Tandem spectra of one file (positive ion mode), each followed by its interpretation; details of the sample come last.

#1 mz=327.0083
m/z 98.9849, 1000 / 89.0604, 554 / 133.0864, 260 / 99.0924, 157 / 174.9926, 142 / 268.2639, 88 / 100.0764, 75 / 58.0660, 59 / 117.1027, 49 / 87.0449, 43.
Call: Fragments with one fitting formula: 100.0764 C5H10NO+, 99.0924 C5H11N2+, 89.0604 C4H9O2+, 58.0660 C3H8N+. No confident formula. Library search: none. Retention time: 7.0 min.

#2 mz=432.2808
m/z 89.0604, 1000 <C4H9O2+> / 133.0864, 671 <C6H13O3+> / 98.9849, 174 / 177.1126, 141 <C8H17O4+> / 87.0448, 56 <C4H7O2+> / 136.0620, 52.
Call: Likely Nonaethylene glycol, OCCOCCOCCOCCOCCOCCOCCOCCOCCO (C18H38O10, [M+NH4]+). Retention time: 7.0 min.
Candidates for C18H38O10 [M+NH4]+, with the chance of each: Nonaethylene glycol, OCCOCCOCCOCCOCCOCCOCCOCCOCCO, p=0.86 | not listed, p=0.14

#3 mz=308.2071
m/z 59.0500, 1000 <C3H7O+> / 74.0608, 468 <C3H8NO+> / 134.0815, 374 <C5H12NO3+> / 115.0760, 313 <C6H11O2+> / 101.0604, 273 <C5H9O2+> / 308.2100, 243 <C14H30NO6+ precursor> / 97.0655, 241 <C6H9O+> / 116.0712, 154 <C5H10NO2+> / 117.0915, 144 <C6H13O2+> / 123.0810, 141 <C8H11O+> / 95.0862, 102 <C7H11+> / 87.0446, 101 <C4H7O2+> / 196.9208, 98 / 57.0343, 93 <C3H5O+>.
Call: Best ion formula, uncertain: C14H30NO6+. Retention time: 7.1 min.

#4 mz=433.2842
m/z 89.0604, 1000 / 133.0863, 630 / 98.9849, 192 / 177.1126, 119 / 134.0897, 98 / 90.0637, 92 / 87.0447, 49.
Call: Likely Nonaethylene glycol, OCCOCCOCCOCCOCCOCCOCCOCCOCCO (C18H38O10, [M+NH4]+). Likely class: Organooxygen compounds. What was isolated is the M+1 isotope of that ion. Retention time: 7.1 min.

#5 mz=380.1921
m/z 308.2074, 1000 <C14H30NO6+> / 59.0500, 899 <C3H7O+> / 74.0608, 805 <C3H8NO+> / 87.0448, 763 <C4H7O2+> / 134.0816, 698 <C5H12NO3+> / 101.0603, 338 <C5H9O2+> / 131.0342, 314 <C5H7O4+> / 89.0604, 284 <C4H9O2+> / 116.0712, 235 <C5H10NO2+> / 117.0916, 169 <C6H13O2+> / 86.0972, 168 <C5H12N+> / 97.0656, 116 <C6H9O+> / 57.0343, 115 <C3H5O+> / 133.0867, 113 <C6H13O3+>.
Call: Best ion formula, uncertain: C16H30NO9+. Retention time: 7.1 min.

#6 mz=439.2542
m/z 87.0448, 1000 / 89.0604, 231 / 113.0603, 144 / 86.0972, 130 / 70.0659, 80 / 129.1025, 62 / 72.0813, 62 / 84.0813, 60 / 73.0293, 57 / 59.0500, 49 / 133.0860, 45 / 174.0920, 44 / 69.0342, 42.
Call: Fragments with one fitting formula: 113.0603 C6H9O2+, 89.0604 C4H9O2+, 87.0448 C4H7O2+, 86.0972 C5H12N+, 84.0813 C5H10N+, 73.0293 C3H5O2+, 72.0813 C4H10N+, 70.0659 C4H8N+. No confident formula. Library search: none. Retention time: 7.1 min.

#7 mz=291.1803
m/z 115.0759, 1000 <C6H11O2+> / 123.0809, 521 <C8H11O+> / 202.0689, 498 / 239.1281, 477 <C13H19O4+> / 113.0602, 475 <C6H9O2+> / 101.0604, 437 <C5H9O2+> / 97.0655, 421 <C6H9O+> / 196.9204, 313 / 193.1230, 256 <C12H17O2+> / 161.0598, 210 / 214.9310, 203 / 211.1333, 182 <C12H19O3+> / 95.0863, 181 <C7H11+> / 153.0914, 174 <C9H13O2+>.
Call: Best ion formula, uncertain: C14H27O6+. Retention time: 7.1 min.

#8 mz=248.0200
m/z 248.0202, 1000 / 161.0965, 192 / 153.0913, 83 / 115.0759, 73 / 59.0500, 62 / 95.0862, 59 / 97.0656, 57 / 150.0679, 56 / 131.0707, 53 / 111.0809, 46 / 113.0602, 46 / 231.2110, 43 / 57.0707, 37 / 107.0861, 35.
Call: No confident formula. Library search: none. Retention time: 7.1 min.

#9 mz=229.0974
m/z 108.0449, 1000 <C6H6NO+> / 115.0758, 355 / 153.0913, 160 / 113.0602, 142 <C6H9O2+> / 111.0809, 134 / 97.0654, 131 <C6H9O+> / 151.0394, 126 / 57.0707, 116 / 123.0809, 105 / 95.0863, 96 / 107.0861, 87 / 171.1020, 84 / 105.0341, 80 <C7H5O+> / 109.0653, 78 <C7H9O+>.
Call: Ion C13H13N2O2+, likely [M+H]+ of C13H12N2O2; structure open. Retention time: 7.1 min.

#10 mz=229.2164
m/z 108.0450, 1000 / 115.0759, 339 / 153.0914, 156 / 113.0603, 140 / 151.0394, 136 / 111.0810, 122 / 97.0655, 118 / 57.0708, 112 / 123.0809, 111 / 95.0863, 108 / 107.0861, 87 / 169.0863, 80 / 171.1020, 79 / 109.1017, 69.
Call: Best ion formula, uncertain: C14H29O2+. Retention time: 7.1 min.

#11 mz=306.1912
m/z 116.0712, 1000 <C5H10NO2+> / 97.0655, 805 <C6H9O+> / 115.0759, 769 <C6H11O2+> / 211.1332, 596 <C12H19O3+> / 113.0603, 385 <C6H9O2+> / 95.0863, 352 <C7H11+> / 185.0815, 352 / 235.1330, 314 / 133.1017, 313 <C10H13+> / 151.1120, 299 <C10H15O+> / 111.0811, 298 <C7H11O+> / 131.0706, 296 <C6H11O3+> / 194.9411, 290 / 153.0914, 285 <C9H13O2+>.
Call: Best ion formula, uncertain: C14H28NO6+. Retention time: 7.1 min.

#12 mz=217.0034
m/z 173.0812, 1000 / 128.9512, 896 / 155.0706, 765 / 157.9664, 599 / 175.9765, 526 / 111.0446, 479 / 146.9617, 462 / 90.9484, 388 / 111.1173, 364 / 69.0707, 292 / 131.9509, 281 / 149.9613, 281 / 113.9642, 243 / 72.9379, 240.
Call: Likely inorganic or metal-containing ion. Retention time: 7.1 min.

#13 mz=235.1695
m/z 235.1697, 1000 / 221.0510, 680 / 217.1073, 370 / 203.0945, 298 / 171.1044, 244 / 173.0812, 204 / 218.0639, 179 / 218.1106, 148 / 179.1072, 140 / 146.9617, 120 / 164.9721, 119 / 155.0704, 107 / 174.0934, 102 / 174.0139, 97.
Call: Best ion formula, uncertain: C15H23O2+. This spectrum alone may not be enough to confirm it. Some main peaks are unassigned, so the spectrum may be mixed. Retention time: 7.1 min.

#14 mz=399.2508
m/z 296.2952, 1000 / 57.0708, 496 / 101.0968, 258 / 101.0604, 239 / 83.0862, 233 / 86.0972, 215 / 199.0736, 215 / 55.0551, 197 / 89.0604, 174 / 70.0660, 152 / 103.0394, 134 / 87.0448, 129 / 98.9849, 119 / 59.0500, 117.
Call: Fragments with one fitting formula: 103.0394 C4H7O3+, 101.0968 C6H13O+, 101.0604 C5H9O2+, 89.0604 C4H9O2+, 87.0448 C4H7O2+, 86.0972 C5H12N+, 83.0862 C6H11+, 70.0660 C4H8N+, 59.0500 C3H7O+, 57.0708 C4H9+, 55.0551 C4H7+. No confident formula. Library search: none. Retention time: 7.1 min.

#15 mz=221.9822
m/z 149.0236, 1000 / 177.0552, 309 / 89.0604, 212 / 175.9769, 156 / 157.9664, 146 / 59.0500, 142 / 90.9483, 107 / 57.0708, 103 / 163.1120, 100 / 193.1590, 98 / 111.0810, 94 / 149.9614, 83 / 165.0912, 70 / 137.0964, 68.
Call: Precursor loses CH2O2 to 175.9769, CH2O2 + H2O to 157.9664. No confident formula. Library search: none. Retention time: 7.1 min.

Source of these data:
Source given for the study: environmental samples
Material: fracking fluid
Method: amino acid targeted analysis
Study: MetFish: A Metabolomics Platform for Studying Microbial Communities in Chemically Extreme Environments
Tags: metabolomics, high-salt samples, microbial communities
